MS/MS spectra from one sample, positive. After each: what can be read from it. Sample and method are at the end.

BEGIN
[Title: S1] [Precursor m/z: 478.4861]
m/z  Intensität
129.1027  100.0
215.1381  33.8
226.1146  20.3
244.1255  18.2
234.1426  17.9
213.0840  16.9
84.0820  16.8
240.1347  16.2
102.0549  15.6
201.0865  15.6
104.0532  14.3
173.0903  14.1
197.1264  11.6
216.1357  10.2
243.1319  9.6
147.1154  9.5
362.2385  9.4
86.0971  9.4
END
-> By mass alone: 129.1027 C6H13N2O+, 102.0549 C4H8NO2+, 86.0971 C5H12N+. No formula scored well. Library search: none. tR 3.4 min.

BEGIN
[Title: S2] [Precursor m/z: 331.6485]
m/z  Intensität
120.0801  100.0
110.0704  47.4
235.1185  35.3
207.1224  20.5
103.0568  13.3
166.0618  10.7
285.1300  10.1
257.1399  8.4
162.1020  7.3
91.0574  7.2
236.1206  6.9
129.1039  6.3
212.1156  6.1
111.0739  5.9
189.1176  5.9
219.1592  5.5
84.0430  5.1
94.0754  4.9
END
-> By mass alone: 120.0801 C8H10N+. Commonly read as 120.0801 (phenylalanine immonium), though other structures fit. No formula scored well. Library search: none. tR 3.5 min.

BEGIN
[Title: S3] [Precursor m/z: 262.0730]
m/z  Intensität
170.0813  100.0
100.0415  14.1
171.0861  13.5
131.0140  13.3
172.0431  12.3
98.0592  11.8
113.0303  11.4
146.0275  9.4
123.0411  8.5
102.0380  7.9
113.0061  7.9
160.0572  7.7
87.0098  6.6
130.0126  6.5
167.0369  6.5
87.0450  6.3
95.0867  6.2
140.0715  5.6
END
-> By mass alone: 140.0715 C7H10NO2+, 87.0450 C4H7O2+. Candidate ion formulas, none certain: C10H16NO5S+ 0.30. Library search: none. tR 3.8 min.

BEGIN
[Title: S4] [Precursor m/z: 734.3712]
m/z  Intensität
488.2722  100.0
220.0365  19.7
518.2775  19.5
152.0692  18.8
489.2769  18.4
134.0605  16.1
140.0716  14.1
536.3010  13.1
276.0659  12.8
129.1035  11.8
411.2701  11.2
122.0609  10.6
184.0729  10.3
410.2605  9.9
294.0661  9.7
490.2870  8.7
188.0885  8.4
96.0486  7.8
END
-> By mass alone: 140.0716 C7H10NO2+, 122.0609 C7H8NO+. No formula scored well. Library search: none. tR 5.8 min.

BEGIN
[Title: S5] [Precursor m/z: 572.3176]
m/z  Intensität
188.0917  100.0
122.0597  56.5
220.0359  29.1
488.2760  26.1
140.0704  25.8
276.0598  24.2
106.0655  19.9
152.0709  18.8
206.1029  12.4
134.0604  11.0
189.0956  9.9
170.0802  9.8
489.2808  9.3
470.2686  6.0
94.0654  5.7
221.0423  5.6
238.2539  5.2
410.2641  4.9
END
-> By mass alone: 106.0655 C7H8N+, 94.0654 C6H8N+. No formula scored well. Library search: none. tR 6.0 min.

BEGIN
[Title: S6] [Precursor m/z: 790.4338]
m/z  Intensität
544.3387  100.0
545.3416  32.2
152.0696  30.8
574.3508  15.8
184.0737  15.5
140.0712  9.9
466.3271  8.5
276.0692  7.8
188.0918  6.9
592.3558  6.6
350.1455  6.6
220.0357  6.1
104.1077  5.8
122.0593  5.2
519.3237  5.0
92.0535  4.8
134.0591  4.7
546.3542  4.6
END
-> By mass alone: 140.0712 C7H10NO2+, 104.1077 C5H14NO+. No formula scored well. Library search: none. tR 6.8 min.

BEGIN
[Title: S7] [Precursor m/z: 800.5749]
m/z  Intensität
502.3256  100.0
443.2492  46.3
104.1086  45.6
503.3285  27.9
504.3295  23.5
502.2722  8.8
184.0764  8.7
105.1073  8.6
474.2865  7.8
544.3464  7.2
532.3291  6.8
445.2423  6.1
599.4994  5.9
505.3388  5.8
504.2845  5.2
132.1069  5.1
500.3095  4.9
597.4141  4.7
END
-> Tentative composition C44H83NO9P+. This scan alone may not settle the call. tR 7.0 min.

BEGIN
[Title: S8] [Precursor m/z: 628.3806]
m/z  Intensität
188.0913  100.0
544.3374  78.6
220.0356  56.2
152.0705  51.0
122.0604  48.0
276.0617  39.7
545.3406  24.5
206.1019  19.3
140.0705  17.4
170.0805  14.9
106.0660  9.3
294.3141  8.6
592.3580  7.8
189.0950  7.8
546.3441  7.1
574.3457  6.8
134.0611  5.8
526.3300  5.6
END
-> By mass alone: 122.0604 C7H8NO+, 106.0660 C7H8N+. No formula scored well. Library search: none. tR 7.1 min.

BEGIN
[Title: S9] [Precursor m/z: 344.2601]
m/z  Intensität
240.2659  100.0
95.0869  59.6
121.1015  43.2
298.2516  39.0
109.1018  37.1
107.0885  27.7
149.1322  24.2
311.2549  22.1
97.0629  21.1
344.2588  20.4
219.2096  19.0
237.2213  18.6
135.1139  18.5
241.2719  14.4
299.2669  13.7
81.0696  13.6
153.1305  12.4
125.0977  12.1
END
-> Ion formula C19H38NO2S+; adduct and structure open. This scan alone may not settle the call. tR 7.6 min.

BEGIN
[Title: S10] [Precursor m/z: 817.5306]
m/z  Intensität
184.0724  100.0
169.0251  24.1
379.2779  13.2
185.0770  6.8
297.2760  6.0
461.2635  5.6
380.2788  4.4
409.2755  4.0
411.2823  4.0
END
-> Likely the lipid PC 34:5;O3 (C42H74NO11P, [M+NH4]+). tR 8.4 min.
Peaks:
  169.0251 C6H5N2O4+
  461.2635 C18H42N2O9P+

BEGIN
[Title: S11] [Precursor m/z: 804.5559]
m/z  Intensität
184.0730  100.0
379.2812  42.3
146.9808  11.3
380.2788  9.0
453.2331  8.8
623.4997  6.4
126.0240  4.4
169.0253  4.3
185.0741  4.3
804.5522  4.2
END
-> Likely formula C46H78NO8P ([M+H]+, ion C46H79NO8P+). This scan alone may not settle the call. tR 8.5 min.
Peaks:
  169.0253 C4H10O5P+
  380.2788 C22H38NO4+
  623.4997 C34H72O7P+
  804.5522 precursor

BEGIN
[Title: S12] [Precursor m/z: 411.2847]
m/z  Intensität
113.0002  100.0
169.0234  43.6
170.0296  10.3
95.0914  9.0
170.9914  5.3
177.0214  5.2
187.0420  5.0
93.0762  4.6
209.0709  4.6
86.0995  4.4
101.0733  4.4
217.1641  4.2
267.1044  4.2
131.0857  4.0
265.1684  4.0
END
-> Likely formula C20H43O6P ([M+H]+, ion C20H44O6P+). Class: Glycerophospholipids. tR 8.5 min.
Peaks:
  113.0002 CH6O4P+
  131.0857 C10H11+
Candidates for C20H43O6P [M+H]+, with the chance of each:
  mlpa(O-16:0), CCCCCCCCCCCCCCCCOCC(O)COP(=O)(O)OC: 0.39
  2,3-dioctoxypropyl methyl hydrogen phosphate, CCCCCCCCOCC(COP(=O)(O)OC)OCCCCCCCC: 0.04
  not listed: 0.57

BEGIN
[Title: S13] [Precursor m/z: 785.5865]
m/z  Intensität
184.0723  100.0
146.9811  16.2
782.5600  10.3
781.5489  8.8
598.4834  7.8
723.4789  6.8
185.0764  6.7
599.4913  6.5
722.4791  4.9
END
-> Tentative composition C44H83NO8P+. The selected precursor is its M+1 isotope peak. tR 8.9 min.

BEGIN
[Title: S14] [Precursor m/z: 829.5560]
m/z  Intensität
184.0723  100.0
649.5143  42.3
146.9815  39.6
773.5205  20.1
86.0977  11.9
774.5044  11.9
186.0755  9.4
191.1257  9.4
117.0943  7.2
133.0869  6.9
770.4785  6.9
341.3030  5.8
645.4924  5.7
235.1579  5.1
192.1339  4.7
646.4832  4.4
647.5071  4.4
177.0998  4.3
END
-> Tentative composition C48H79NO8P+. The selected precursor is its M+1 isotope peak. tR 9.8 min.

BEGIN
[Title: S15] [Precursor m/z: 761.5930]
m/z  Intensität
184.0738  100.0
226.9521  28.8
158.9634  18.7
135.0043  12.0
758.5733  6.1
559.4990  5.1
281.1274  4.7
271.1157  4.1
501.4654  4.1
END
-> Tentatively the lipid SM 40:5;O2 (C45H83N2O6P, [M+H-H2O]+). tR 11.0 min.

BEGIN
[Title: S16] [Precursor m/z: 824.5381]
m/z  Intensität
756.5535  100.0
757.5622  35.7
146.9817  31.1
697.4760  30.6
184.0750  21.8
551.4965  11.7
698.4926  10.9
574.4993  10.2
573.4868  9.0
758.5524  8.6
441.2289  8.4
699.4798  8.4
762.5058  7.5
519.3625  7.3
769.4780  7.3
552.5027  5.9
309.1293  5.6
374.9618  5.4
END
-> Tentative composition C43H80NNaO10P+. Another ion of the same compound would help confirm this. tR 13.1 min.
Peaks:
  146.9817 C2H5NaO4P+
  441.2289 C26H33O6+
  519.3625 C31H52O4P+
  697.4760 C37H71NaO8P+
  757.5622 C42H80NO8P+•

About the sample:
Sample origin: Mus musculus
Acquired on: maXis 4G
Sample: material: stomach; treatment: glycocholic acid gavage; extract: methanol-water (7:3)
Study: Bile acids gavage experiment
Accession: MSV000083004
